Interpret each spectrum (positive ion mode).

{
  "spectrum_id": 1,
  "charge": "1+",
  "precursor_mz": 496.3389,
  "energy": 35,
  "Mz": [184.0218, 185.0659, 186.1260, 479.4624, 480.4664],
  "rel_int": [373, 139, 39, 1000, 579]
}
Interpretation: Best ion formula, uncertain: C24H51NO7P+. This scan alone may not settle the call. Some main peaks are unassigned, so the spectrum may be mixed. It comes off at 89.8 min.

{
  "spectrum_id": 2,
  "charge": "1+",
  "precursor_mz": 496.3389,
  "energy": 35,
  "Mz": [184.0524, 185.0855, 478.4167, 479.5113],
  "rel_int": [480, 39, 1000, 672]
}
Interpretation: Best ion formula, uncertain: C24H51NO7P+. This scan alone may not settle the call. Some main peaks are unassigned, so the spectrum may be mixed. It comes off at 89.8 min.

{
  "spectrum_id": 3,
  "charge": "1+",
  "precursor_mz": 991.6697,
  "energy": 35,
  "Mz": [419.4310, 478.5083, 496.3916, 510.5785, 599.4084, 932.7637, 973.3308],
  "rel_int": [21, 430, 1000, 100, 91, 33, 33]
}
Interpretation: Tentatively the lipid LPC 16:0 (C24H50NO7P, [2M+H]+). This ion alone may not settle the call. It comes off at 89.8 min.

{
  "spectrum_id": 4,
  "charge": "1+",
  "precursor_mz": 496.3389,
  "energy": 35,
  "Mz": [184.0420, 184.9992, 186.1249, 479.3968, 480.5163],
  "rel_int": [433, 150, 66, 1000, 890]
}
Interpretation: Best ion formula, uncertain: C24H51NO7P+. Some main peaks are unassigned, so the spectrum may be mixed. It comes off at 89.8 min.

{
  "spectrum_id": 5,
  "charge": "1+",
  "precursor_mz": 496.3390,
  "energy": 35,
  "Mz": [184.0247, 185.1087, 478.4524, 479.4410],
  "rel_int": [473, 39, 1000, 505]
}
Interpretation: Best ion formula, uncertain: C24H51NO7P+. This scan alone may not settle the call. Some main peaks are unassigned, so the spectrum may be mixed. It comes off at 89.8 min.

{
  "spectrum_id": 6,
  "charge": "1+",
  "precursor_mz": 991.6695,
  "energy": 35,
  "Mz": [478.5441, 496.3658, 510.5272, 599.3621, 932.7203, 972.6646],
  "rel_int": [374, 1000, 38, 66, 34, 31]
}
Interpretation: Best ion formula, uncertain: C48H101N2O14P2+. This ion alone may not settle the call. It comes off at 89.8 min.

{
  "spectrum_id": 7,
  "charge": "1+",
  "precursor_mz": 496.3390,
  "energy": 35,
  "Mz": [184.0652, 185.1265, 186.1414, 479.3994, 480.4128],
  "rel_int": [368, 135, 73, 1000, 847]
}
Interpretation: Best ion formula, uncertain: C24H51NO7P+. This scan alone may not settle the call. Some main peaks are unassigned, so the spectrum may be mixed. It comes off at 89.8 min.

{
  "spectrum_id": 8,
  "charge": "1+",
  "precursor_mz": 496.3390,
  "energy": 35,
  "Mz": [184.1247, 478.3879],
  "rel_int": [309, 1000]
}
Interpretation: Best ion formula, uncertain: C24H51NO7P+. This scan alone may not settle the call. Some main peaks are unassigned, so the spectrum may be mixed. It comes off at 89.8 min.

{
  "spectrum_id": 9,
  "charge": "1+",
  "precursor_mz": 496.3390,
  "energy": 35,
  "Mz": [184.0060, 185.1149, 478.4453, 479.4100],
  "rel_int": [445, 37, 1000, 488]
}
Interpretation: Best ion formula, uncertain: C24H51NO7P+. This scan alone may not settle the call. Some main peaks are unassigned, so the spectrum may be mixed. It comes off at 89.8 min.

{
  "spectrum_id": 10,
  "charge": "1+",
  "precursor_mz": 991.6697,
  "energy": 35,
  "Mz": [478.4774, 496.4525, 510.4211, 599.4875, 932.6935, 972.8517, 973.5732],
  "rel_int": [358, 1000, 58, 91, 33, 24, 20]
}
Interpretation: Best ion formula, uncertain: C48H101N2O14P2+. This ion alone may not settle the call. It comes off at 89.8 min.
Fragment ions: 599.4875: C35H67O7+; 496.4525: C34H58NO+

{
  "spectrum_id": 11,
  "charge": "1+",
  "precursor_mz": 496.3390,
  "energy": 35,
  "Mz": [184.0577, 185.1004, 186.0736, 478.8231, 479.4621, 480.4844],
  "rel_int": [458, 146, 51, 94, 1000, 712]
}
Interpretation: Best ion formula, uncertain: C24H51NO7P+. This scan alone may not settle the call. Some main peaks are unassigned, so the spectrum may be mixed. It comes off at 89.8 min.

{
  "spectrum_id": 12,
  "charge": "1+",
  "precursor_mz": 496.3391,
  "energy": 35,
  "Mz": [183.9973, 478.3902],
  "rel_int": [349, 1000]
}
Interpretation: Best ion formula, uncertain: C24H51NO7P+. This scan alone may not settle the call. Some main peaks are unassigned, so the spectrum may be mixed. It comes off at 89.9 min.

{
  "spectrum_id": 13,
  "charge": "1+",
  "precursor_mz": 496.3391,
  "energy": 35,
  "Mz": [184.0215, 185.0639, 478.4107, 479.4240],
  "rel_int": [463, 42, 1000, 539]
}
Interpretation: Best ion formula, uncertain: C24H51NO7P+. This scan alone may not settle the call. Some main peaks are unassigned, so the spectrum may be mixed. It comes off at 89.9 min.

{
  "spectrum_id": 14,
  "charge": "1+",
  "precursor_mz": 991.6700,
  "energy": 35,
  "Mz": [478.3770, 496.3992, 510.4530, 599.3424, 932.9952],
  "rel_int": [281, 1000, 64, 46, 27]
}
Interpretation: Tentatively the lipid LPC 16:0 (C24H50NO7P, [2M+H]+). This ion alone may not settle the call. It comes off at 89.9 min.
Fragment ions: 599.3424: C23H57N2O11P2+; 510.4530: C31H60NO4+; 496.3992: C29H54NO5+

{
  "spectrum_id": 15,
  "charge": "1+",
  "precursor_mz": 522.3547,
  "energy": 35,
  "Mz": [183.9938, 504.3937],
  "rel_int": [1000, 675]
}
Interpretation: Best ion formula, uncertain: C26H53NO7P+. This scan alone may not settle the call. It comes off at 89.9 min.

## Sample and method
Listed for the study as a whole: Petroselinum crispum, blank sample
MS platform: LTQ-FT (Thermo Fisher Scientific)
Sample metadata: organism: Petroselinum crispum; tissue: shoot; treatment: cultivation shelf grown
Study: LC-MS analysis of parsley
